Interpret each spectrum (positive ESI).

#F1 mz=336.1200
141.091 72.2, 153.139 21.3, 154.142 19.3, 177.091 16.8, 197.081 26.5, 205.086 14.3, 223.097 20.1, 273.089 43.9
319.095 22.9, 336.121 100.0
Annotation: Likely calcium adduct ion: CaC11H24N2O7+. RT 463 s.

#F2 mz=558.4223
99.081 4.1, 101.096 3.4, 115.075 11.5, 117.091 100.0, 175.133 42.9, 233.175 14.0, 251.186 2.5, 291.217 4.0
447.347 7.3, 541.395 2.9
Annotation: Tentatively PPG (9), CC(O)COC(C)COC(C)COC(C)COC(C)COC(C)COC(C)COC(C)COC(C)CO (C27H56O10, [M+NH4]+). Class: Organooxygen compounds. RT 506 s.
Chance of each structure for C27H56O10 [M+NH4]+: PPG (9), CC(O)COC(C)COC(C)COC(C)COC(C)COC(C)COC(C)COC(C)COC(C)CO, p=67%; something else, p=33%
Fragment ions: 99.081: C6H11O+; 115.075: C6H11O2+; 117.091: C6H13O2+; 175.133: C9H19O3+; 233.175: C12H25O4+; 291.217: C15H31O5+

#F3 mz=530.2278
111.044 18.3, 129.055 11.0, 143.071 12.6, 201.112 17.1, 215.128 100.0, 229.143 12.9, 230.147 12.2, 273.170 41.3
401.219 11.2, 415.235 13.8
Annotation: Low-mass fragments fit 143.071 C7H11O3+, 129.055 C6H9O3+, 111.044 C6H7O2+. RT 475 s.

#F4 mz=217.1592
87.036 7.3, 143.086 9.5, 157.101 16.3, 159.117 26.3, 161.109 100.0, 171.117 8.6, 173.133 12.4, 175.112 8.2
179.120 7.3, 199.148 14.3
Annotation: Composition C15H21O+; not identified further. RT 479 s.

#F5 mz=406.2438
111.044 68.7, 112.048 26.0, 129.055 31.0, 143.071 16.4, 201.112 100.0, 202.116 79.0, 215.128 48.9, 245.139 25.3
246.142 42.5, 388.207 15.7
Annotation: Low-mass fragments fit 143.071 C7H11O3+, 129.055 C6H9O3+, 111.044 C6H7O2+. RT 487 s.

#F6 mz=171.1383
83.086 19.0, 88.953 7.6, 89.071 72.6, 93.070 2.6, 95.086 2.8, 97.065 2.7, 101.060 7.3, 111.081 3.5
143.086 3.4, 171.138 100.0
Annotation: C10H19O2+; most likely C10H18O2 as [M+H]+. No structure assigned. RT 521 s.

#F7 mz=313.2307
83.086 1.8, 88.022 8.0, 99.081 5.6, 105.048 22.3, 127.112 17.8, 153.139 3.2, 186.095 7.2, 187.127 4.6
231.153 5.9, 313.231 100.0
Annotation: Tentative formulas, best first: C17H33N2OS+ (97% of fragment height). Top candidate: [M+H]+ of C17H32N2OS. Assuming C17H33N2OS+: fragment formulas: 231.153 C11H23N2OS+, 187.127 C9H19N2S+, 186.095 C9H16NOS+, 153.139 C9H17N2+, 127.112 C8H15O+, 105.048 C3H9N2S+, 99.081 C6H11O+, 88.022 C3H6NS+, 83.086 C6H11+. RT 505 s.

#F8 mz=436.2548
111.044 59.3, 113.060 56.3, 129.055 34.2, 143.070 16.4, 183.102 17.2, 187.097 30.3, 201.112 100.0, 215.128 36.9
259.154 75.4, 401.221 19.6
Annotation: [M+NH4]+ of C20H34O9; probably (AA-BD)2 linear, O=C(O)CCCCC(=O)OCCCCOC(=O)CCCCC(=O)OCCCCO or a near isomer. RT 518 s.
Fragment ions: 111.044: C6H7O2+; 113.060: C6H9O2+; 129.055: C6H9O3+; 143.070: C7H11O3+; 183.102: C10H15O3+; 187.097: C9H15O4+; 201.112: C10H17O4+; 215.128: C11H19O4+; 259.154: C13H23O5+

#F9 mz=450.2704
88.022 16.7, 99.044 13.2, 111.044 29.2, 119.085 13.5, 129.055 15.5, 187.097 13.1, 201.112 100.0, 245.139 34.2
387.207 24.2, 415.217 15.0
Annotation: Tentative composition C21H40NO9+. RT 492 s.
Fragment ions: 99.044: C5H7O2+; 111.044: C6H7O2+; 119.085: C9H11+; 129.055: C6H9O3+; 187.097: C9H15O4+; 201.112: C10H17O4+; 245.139: C12H21O5+

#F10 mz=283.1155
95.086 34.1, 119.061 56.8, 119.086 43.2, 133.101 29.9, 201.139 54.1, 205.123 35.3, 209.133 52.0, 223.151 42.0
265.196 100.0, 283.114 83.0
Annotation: Composition C12H20NaO6+; not identified further. This ion alone may not settle the call. RT 464 s.

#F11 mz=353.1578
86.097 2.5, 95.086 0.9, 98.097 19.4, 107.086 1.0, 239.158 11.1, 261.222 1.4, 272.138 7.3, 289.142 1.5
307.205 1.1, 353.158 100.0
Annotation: Low-mass fragments fit 98.097 C6H12N+, 86.097 C5H12N+. RT 517 s.

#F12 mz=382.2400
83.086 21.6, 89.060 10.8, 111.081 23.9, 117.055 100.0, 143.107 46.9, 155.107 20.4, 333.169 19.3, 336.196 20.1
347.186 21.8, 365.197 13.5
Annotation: Low-mass fragments fit 155.107 C9H15O2+, 143.107 C8H15O2+, 117.055 C5H9O3+, 111.081 C7H11O+, 89.060 C4H9O2+, 83.086 C6H11+. RT 494 s.

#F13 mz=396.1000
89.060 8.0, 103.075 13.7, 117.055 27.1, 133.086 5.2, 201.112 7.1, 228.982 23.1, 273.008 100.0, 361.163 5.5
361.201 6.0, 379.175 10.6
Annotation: Low-mass fragments fit 133.086 C6H13O3+, 117.055 C5H9O3+, 103.075 C5H11O2+, 89.060 C4H9O2+. RT 485 s.

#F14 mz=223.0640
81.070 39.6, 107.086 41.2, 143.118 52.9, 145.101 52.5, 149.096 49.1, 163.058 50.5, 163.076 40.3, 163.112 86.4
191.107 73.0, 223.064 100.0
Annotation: Low-mass fragments fit 107.086 C8H11+, 81.070 C6H9+. RT 489 s.

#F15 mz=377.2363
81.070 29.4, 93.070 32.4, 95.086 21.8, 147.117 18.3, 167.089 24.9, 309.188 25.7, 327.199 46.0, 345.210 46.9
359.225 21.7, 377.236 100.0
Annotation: Losses from the precursor: H2O to 359.225, CH4O to 345.210. Tentative formulas, best first: C19H37O5S+ (100% of fragment height). Top candidate: [M+H]+ of C19H36O5S. Assuming C19H37O5S+: assigned ions: 359.225 C19H35O4S+, 345.210 C18H33O4S+, 327.199 C18H31O3S+, 309.188 C18H29O2S+, 167.089 C10H15S+, 147.117 C11H15+, 95.086 C7H11+, 93.070 C7H9+, 81.070 C6H9+. RT 505 s.

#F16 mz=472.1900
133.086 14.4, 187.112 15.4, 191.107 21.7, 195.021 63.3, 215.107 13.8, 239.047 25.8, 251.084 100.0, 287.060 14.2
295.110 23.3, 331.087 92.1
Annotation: Low-mass fragments fit 133.086 C6H13O3+. RT 518 s.

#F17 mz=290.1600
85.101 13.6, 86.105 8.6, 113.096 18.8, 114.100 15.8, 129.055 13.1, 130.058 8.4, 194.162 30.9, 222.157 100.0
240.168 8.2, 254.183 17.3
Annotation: Tentative composition C13H24NO6+. A better scan would help confirm this. Much of the strong signal is not assigned to this ion. RT 480 s.

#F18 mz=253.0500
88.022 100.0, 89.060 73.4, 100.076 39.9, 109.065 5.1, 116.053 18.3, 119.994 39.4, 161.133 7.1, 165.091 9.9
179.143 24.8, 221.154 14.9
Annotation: C8H17N2OS3+; most likely C8H16N2OS3 as [M+H]+. No structure assigned. A better scan would help confirm this. RT 509 s.
Chance of each structure for C8H16N2OS3 [M+H]+: CCN(CC)C(=S)SSC(=O)N(C)C (in silico), p=6%; CCN(CC)C(=O)SSC(=S)N(C)C (in silico), p=6%; something else, p=88%
Fragment ions: 88.022: C3H6NS+; 100.076: C5H10NO+; 109.065: C7H9O+; 116.053: C5H10NS+; 119.994: C3H6NS2+

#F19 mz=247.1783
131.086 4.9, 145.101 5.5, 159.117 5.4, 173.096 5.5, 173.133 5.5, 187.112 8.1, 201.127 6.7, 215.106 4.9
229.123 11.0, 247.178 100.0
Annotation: Tentative composition C13H24N2NaO+. This ion alone may not settle the call. RT 510 s.

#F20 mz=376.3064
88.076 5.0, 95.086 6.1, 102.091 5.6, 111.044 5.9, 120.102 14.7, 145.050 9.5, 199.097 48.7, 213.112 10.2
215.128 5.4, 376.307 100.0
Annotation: Low-mass fragments fit 145.050 C6H9O4+, 120.102 C5H14NO2+, 111.044 C6H7O2+, 102.091 C5H12NO+, 95.086 C7H11+, 88.076 C4H10NO+. Tentative formulas, best first: C20H42NO5+ (69% of fragment height). RT 482 s.

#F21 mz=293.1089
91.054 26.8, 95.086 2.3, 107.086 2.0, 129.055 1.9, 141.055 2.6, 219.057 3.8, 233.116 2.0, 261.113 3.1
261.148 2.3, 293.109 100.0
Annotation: Tentative composition C19H18OP+. RT 511 s.

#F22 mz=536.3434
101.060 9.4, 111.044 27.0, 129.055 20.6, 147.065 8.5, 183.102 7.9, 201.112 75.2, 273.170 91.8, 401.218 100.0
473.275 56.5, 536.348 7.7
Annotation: C26H50NO10+; most likely C26H46O10 as [M+NH4]+. No structure assigned. A better scan would help confirm this. RT 523 s.
Fragment ions: 101.060: C5H9O2+; 111.044: C6H7O2+; 129.055: C6H9O3+; 147.065: C6H11O4+; 183.102: C10H15O3+; 201.112: C10H17O4+; 273.170: C14H25O5+; 473.275: C24H41O9+ (loss of C2H9NO); 536.348: C26H50NO10+ precursor

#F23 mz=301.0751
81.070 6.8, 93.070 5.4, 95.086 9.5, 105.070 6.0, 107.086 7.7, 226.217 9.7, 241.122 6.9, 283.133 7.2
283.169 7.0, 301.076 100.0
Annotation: Tentative composition C18H15NaOP+. This ion alone may not settle the call. RT 504 s.

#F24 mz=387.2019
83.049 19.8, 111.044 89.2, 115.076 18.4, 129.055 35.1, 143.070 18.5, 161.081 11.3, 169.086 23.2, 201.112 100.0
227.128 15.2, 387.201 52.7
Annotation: Tentative composition C19H31O8+. RT 492 s.
Fragment ions: 83.049: C5H7O+; 111.044: C6H7O2+; 115.076: C6H11O2+; 129.055: C6H9O3+; 143.070: C7H11O3+; 161.081: C7H13O4+; 169.086: C9H13O3+; 201.112: C10H17O4+; 227.128: C12H19O4+; 387.201: C19H31O8+ precursor

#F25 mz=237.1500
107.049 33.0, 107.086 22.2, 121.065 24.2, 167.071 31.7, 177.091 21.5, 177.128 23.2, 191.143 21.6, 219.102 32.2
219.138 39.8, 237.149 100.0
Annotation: C14H21O3+; most likely C14H20O3 as [M+H]+. No structure assigned. RT 482 s.
Fragment ions: 107.049: C7H7O+; 107.086: C8H11+; 121.065: C8H9O+; 167.071: C9H11O3+ (loss of C5H10); 177.091: C11H13O2+ (loss of C3H8O); 177.128: C12H17O+ (loss of C2H4O2); 191.143: C13H19O+ (loss of CH2O2); 219.138: C14H19O2+ (loss of H2O); 237.149: C14H21O3+ precursor

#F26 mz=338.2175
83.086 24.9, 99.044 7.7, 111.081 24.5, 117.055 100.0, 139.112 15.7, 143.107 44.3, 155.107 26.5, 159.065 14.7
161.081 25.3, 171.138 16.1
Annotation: C15H32NO7+; most likely C15H28O7 as [M+NH4]+. No structure assigned. RT 491 s.
Fragment ions: 83.086: C6H11+; 99.044: C5H7O2+; 111.081: C7H11O+; 117.055: C5H9O3+; 139.112: C9H15O+; 143.107: C8H15O2+; 155.107: C9H15O2+; 159.065: C7H11O4+; 161.081: C7H13O4+; 171.138: C10H19O2+

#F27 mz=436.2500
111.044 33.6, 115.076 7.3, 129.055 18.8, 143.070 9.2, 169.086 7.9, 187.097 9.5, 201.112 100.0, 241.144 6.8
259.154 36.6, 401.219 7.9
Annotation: Low-mass fragments fit 169.086 C9H13O3+, 143.070 C7H11O3+, 129.055 C6H9O3+, 115.076 C6H11O2+, 111.044 C6H7O2+. RT 511 s.

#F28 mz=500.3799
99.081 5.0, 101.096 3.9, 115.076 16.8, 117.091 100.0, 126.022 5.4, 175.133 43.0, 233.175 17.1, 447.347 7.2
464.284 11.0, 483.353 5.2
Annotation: Likely PPG (8), CC(O)COC(C)COC(C)COC(C)COC(C)COC(C)COC(C)COC(C)CO (C24H50O9, [M+NH4]+). Class: Organooxygen compounds. RT 470 s.
Chance of each structure for C24H50O9 [M+NH4]+: PPG (8), CC(O)COC(C)COC(C)COC(C)COC(C)COC(C)COC(C)COC(C)CO, p=75%; OCCCOCCCOCCCOCCCOCCCOCCCOCCCOCCCO, p=5%; CC(O)COC(C)COC(C)COC(C)COCC(C)OCC(C)OCC(C)OCC(C)O, p=4%; something else, p=16%
Fragment ions: 99.081: C6H11O+; 115.076: C6H11O2+; 117.091: C6H13O2+; 175.133: C9H19O3+; 233.175: C12H25O4+; 483.353: C24H51O9+ (loss of NH3)

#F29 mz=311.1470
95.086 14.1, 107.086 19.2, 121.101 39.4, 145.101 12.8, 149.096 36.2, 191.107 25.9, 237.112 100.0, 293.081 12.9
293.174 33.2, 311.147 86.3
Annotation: Tentative composition C14H24NaO6+. This spectrum alone may not be enough to confirm it. RT 500 s.
Fragment ions: 95.086: C7H11+; 107.086: C8H11+; 121.101: C9H13+; 145.101: C11H13+; 149.096: C10H13O+; 191.107: C12H15O2+; 237.112: C13H17O4+ (loss of CH7NaO2); 311.147: C14H24NaO6+ precursor

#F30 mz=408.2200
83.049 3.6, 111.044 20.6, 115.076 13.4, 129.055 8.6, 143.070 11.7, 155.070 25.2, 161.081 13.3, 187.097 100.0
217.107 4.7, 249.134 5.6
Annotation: Low-mass fragments fit 161.081 C7H13O4+, 155.070 C8H11O3+, 143.070 C7H11O3+, 129.055 C6H9O3+, 115.076 C6H11O2+, 111.044 C6H7O2+. RT 509 s.

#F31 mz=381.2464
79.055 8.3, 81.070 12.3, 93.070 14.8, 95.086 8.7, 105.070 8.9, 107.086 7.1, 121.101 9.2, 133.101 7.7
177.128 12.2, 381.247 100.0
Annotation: Tentative formulas, best first: C22H37O3S+ (100% of fragment height). Assuming C22H37O3S+: fragment formulas: 177.128 C12H17O+, 133.101 C10H13+, 121.101 C9H13+, 107.086 C8H11+, 105.070 C8H9+, 95.086 C7H11+, 93.070 C7H9+, 81.070 C6H9+, 79.055 C6H7+. RT 490 s.

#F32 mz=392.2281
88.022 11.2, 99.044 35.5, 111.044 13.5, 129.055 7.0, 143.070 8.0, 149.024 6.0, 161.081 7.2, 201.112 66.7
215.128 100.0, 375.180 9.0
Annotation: Tentative composition C18H34NO8+. A better scan would help confirm this. RT 487 s.
Fragment ions: 99.044: C5H7O2+; 111.044: C6H7O2+; 129.055: C6H9O3+; 143.070: C7H11O3+; 149.024: C8H5O3+; 161.081: C7H13O4+; 201.112: C10H17O4+; 215.128: C11H19O4+

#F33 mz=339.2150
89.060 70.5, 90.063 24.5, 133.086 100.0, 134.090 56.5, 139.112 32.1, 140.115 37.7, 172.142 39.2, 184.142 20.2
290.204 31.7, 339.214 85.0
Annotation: C17H32NaO5+; most likely C17H32O5 as [M+Na]+. No structure assigned. This ion alone may not settle the call. RT 507 s.
Fragment ions: 139.112: C9H15O+; 339.214: C17H32NaO5+ precursor

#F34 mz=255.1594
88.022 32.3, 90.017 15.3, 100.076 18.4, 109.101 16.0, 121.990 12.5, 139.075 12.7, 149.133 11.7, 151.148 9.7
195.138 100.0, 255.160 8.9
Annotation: C14H23O4+; most likely C14H22O4 as [M+H]+. No structure assigned. RT 507 s.
Fragment ions: 109.101: C8H13+; 139.075: C8H11O2+; 149.133: C11H17+; 151.148: C11H19+; 195.138: C12H19O2+ (loss of C2H4O2); 255.160: C14H23O4+ precursor

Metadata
Source given for the study: environmental samples
Mass spectrometer: Q Exactive
Preparation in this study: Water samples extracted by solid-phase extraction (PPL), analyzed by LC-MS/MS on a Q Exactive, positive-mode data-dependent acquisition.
Extract: solid-phase extraction (PPL)
Setting: coral reef, Moorea
Material: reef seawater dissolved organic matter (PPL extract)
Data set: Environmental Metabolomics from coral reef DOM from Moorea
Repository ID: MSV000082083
